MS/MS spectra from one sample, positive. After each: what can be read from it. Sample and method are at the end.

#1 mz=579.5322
93.0694:8[C7H9+] 95.0851:100[C7H11+] 96.0884:16 97.1008:39[C7H13+] 107.0853:7[C8H11+] 109.1008:66[C8H13+] 110.1042:11 111.1165:14[C8H15+] 121.1008:18[C9H13+] 123.1166:31[C9H15+] 135.1165:16[C10H15+] 136.1200:9 137.1326:10[C10H17+] 579.5301:21[C37H71O4+ precursor]
Annotation: Tentative composition C37H71O4+. Retention 73.1 min.

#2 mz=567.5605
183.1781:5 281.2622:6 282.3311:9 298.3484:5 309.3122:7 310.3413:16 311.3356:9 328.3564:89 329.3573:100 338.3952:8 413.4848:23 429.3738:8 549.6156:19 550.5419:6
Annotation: Tentative composition C39H71N2+. This scan alone may not settle the call. Retention 73.1 min.

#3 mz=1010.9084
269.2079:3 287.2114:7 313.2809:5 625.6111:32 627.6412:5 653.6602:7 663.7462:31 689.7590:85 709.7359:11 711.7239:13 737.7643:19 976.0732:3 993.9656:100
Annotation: Tentative composition C65H120NO6+. Retention 73.2 min.

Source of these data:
Sample origin: Homo sapiens
MS platform: LTQ Orbitrap Velos
Time: 0 hours
Treatment: MERS-CoV delta35 mutant infection
Material: Calu-3 2B4 cells
Method: lipidomics, positive mode
Project: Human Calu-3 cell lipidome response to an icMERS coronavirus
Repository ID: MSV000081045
